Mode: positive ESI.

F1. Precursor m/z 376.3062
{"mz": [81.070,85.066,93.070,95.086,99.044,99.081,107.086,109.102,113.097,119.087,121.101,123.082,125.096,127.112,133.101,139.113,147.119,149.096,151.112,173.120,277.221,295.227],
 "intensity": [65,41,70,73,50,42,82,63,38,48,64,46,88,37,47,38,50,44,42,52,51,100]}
Best ion formula, uncertain: C20H42NO5+. Confidence 0.88. Retention time: 4.5 min.
Assigned peaks: 81.070 C6H9+; 93.070 C7H9+; 95.086 C7H11+; 99.044 C5H7O2+; 99.081 C6H11O+; 107.086 C8H11+; 109.102 C8H13+; 113.097 C7H13O+; 121.101 C9H13+; 125.096 C8H13O+; 127.112 C8H15O+; 133.101 C10H13+; 149.096 C10H13O+; 151.112 C10H15O+; 173.120 C12H15N+•; 295.227 C18H31O3+ (C2H11NO2 lost)

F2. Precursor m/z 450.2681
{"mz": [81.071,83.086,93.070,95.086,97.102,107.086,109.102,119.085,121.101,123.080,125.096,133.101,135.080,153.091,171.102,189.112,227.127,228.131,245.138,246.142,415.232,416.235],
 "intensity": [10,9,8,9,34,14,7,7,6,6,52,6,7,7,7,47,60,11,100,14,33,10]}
Best ion formula, uncertain: C21H40NO9+. Retention time: 4.5 min.
Assigned peaks: 81.071 C6H9+; 83.086 C6H11+; 93.070 C7H9+; 95.086 C7H11+; 97.102 C7H13+; 107.086 C8H11+; 109.102 C8H13+; 119.085 C9H11+; 121.101 C9H13+; 125.096 C8H13O+; 133.101 C10H13+; 135.080 C9H11O+; 153.091 C9H13O2+; 171.102 C9H15O3+; 189.112 C9H17O4+; 227.127 C12H19O4+; 245.138 C12H21O5+; 415.232 C21H35O8+ (H2O + NH3 lost)

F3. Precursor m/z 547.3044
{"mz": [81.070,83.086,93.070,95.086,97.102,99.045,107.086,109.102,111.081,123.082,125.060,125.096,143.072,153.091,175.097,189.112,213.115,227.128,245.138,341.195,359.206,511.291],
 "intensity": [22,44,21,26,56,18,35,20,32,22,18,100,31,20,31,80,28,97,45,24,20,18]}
By mass alone: 125.096 C8H13O+, 125.060 C7H9O2+, 111.081 C7H11O+, 109.102 C8H13+, 107.086 C8H11+, 99.045 C5H7O2+, 97.102 C7H13+, 95.086 C7H11+, 93.070 C7H9+, 83.086 C6H11+, 81.070 C6H9+. Ranked ion formulas (unconfirmed): C26H47N2O8S+, score 0.27. Retention time: 4.5 min.

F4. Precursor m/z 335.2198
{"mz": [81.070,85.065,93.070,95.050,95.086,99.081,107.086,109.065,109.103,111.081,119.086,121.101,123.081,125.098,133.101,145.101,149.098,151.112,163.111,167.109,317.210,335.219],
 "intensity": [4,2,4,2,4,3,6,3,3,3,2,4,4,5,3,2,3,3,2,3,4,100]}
Precursor loses H2O to 317.210. By mass alone: 145.101 C11H13+, 133.101 C10H13+, 121.101 C9H13+, 119.086 C9H11+, 111.081 C7H11O+, 109.065 C7H9O+, 107.086 C8H11+, 99.081 C6H11O+, 95.086 C7H11+, 95.050 C6H7O+, 93.070 C7H9+, 85.065 C5H9O+, 81.070 C6H9+. Retention time: 4.5 min.

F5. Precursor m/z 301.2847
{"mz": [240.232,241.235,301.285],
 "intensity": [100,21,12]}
Likely lauramidopropyl dimethylamine oxide, CCCCCCCCCCCC(=O)NCCC[N+](C)(C)[O-] or a close isomer (C17H36N2O2, [M+H]+). Confidence 0.76. Retention time: 4.6 min.
Chance of each structure for C17H36N2O2 [M+H]+: lauramidopropyl dimethylamine oxide, CCCCCCCCCCCC(=O)NCCC[N+](C)(C)[O-] (76%); something else (24%)
Assigned peaks: 240.232 C15H30NO+ (C2H7NO lost); 301.285 precursor

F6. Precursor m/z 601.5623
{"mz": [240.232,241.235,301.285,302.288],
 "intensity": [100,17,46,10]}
Best ion formula, uncertain: C34H73N4O4+. Confidence 0.87. Retention time: 4.5 min.
Chance of each structure for C17H36N2O2 [2M+H]+: lauramidopropyl dimethylamine oxide, CCCCCCCCCCCC(=O)NCCC[N+](C)(C)[O-] (30%); something else (70%)
Assigned peaks: 240.232 C15H30NO+; 301.285 C17H37N2O2+

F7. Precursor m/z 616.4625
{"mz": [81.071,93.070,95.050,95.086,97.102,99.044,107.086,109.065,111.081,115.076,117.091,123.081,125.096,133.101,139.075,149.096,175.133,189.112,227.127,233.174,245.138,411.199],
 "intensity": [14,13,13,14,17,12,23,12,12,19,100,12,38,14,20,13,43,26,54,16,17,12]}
By mass alone: 149.096 C10H13O+, 133.101 C10H13+, 125.096 C8H13O+, 117.091 C6H13O2+, 115.076 C6H11O2+, 111.081 C7H11O+, 109.065 C7H9O+, 107.086 C8H11+, 99.044 C5H7O2+, 97.102 C7H13+, 95.086 C7H11+, 95.050 C6H7O+, 93.070 C7H9+, 81.071 C6H9+. Ranked ion formulas (unconfirmed): C34H66NO6S+, score 0.13. Retention time: 4.5 min.

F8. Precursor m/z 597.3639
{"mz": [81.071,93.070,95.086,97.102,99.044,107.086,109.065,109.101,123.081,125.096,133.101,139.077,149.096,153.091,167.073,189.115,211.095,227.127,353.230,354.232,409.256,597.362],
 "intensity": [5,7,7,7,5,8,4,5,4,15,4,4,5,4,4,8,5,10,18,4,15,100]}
By mass alone: 149.096 C10H13O+, 133.101 C10H13+, 125.096 C8H13O+, 109.101 C8H13+, 109.065 C7H9O+, 107.086 C8H11+, 99.044 C5H7O2+, 97.102 C7H13+, 95.086 C7H11+, 93.070 C7H9+, 81.071 C6H9+. Retention time: 4.5 min.

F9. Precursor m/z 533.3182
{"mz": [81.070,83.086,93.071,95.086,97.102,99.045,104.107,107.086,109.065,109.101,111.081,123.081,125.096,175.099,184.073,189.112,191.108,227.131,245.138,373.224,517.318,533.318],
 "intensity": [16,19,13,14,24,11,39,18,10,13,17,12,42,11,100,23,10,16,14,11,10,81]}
By mass alone: 125.096 C8H13O+, 111.081 C7H11O+, 109.101 C8H13+, 109.065 C7H9O+, 107.086 C8H11+, 104.107 C5H14NO+, 99.045 C5H7O2+, 97.102 C7H13+, 95.086 C7H11+, 83.086 C6H11+, 81.070 C6H9+. Possible markers: 104.107 (choline). Retention time: 4.5 min.

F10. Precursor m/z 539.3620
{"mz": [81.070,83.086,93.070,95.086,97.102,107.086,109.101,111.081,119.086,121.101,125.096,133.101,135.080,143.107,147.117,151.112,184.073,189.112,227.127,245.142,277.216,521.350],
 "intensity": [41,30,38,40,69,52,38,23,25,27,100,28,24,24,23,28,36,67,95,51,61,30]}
Precursor loses H2O to 521.350. Ranked ion formulas (unconfirmed): C27H57O6P2+, score 0.76. Top candidate: [M+H]+ of C27H56O6P2. Assuming C27H57O6P2+: peaks explained: 521.350 C27H55O5P2+, 277.216 C18H29O2+, 245.142 C9H27O3P2+, 151.112 C10H15O+, 147.117 C11H15+, 143.107 C8H15O2+, 135.080 C9H11O+, 133.101 C10H13+, 125.096 C8H13O+, 121.101 C9H13+, 119.086 C9H11+, 111.081 C7H11O+, 109.101 C8H13+, 107.086 C8H11+, 97.102 C7H13+, 95.086 C7H11+, 93.070 C7H9+, 83.086 C6H11+, 81.070 C6H9+. Retention time: 4.5 min.

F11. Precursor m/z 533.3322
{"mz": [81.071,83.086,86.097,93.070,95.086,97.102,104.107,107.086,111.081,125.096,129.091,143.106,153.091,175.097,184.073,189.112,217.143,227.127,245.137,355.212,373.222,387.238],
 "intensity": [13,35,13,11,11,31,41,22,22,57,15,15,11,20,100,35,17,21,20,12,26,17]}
By mass alone: 129.091 C7H13O2+, 125.096 C8H13O+, 111.081 C7H11O+, 107.086 C8H11+, 104.107 C5H14NO+, 97.102 C7H13+, 95.086 C7H11+, 93.070 C7H9+, 86.097 C5H12N+, 83.086 C6H11+, 81.071 C6H9+. Possible markers: 104.107 (choline). Retention time: 4.5 min.

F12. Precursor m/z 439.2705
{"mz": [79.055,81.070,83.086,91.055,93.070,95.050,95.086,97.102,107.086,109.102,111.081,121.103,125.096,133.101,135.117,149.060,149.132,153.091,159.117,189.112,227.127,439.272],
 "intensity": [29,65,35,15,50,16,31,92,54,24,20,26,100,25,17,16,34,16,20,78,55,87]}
Best ion formula, uncertain: C24H39O7+. Confidence 0.74. Retention time: 4.5 min.
Assigned peaks: 79.055 C6H7+; 81.070 C6H9+; 83.086 C6H11+; 91.055 C7H7+; 93.070 C7H9+; 95.050 C6H7O+; 95.086 C7H11+; 97.102 C7H13+; 107.086 C8H11+; 109.102 C8H13+; 111.081 C7H11O+; 125.096 C8H13O+; 133.101 C10H13+; 135.117 C10H15+; 149.060 C9H9O2+; 149.132 C11H17+; 153.091 C9H13O2+; 159.117 C12H15+; 189.112 C9H17O4+; 227.127 C12H19O4+; 439.272 precursor

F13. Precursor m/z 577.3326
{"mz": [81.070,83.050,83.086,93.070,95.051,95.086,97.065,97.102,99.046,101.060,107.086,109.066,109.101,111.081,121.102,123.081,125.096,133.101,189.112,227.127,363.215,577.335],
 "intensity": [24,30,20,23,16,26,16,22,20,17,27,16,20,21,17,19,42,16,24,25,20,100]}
By mass alone: 133.101 C10H13+, 125.096 C8H13O+, 121.102 C9H13+, 111.081 C7H11O+, 109.101 C8H13+, 107.086 C8H11+, 101.060 C5H9O2+, 97.102 C7H13+, 97.065 C6H9O+, 95.086 C7H11+, 93.070 C7H9+, 83.086 C6H11+, 83.050 C5H7O+, 81.070 C6H9+. Retention time: 4.5 min.

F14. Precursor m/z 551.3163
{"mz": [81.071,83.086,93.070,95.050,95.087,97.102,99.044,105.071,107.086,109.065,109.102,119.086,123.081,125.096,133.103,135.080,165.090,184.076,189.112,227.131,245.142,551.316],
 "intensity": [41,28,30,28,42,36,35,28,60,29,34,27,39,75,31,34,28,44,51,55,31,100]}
By mass alone: 135.080 C9H11O+, 125.096 C8H13O+, 119.086 C9H11+, 109.102 C8H13+, 109.065 C7H9O+, 107.086 C8H11+, 99.044 C5H7O2+, 97.102 C7H13+, 95.050 C6H7O+, 93.070 C7H9+, 83.086 C6H11+, 81.071 C6H9+. Ranked ion formulas (unconfirmed): C25H47N2O11+, score 0.20. Retention time: 4.6 min.

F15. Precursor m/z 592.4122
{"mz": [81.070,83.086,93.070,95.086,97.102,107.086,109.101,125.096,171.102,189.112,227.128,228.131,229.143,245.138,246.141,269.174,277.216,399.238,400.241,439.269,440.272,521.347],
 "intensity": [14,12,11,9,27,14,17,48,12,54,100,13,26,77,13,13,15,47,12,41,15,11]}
By mass alone: 171.102 C9H15O3+, 125.096 C8H13O+, 109.101 C8H13+, 107.086 C8H11+, 97.102 C7H13+, 95.086 C7H11+, 93.070 C7H9+, 83.086 C6H11+, 81.070 C6H9+. Retention time: 4.5 min.

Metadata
Organism or sample type: Homo sapiens
MS platform: Q Exactive
Preparation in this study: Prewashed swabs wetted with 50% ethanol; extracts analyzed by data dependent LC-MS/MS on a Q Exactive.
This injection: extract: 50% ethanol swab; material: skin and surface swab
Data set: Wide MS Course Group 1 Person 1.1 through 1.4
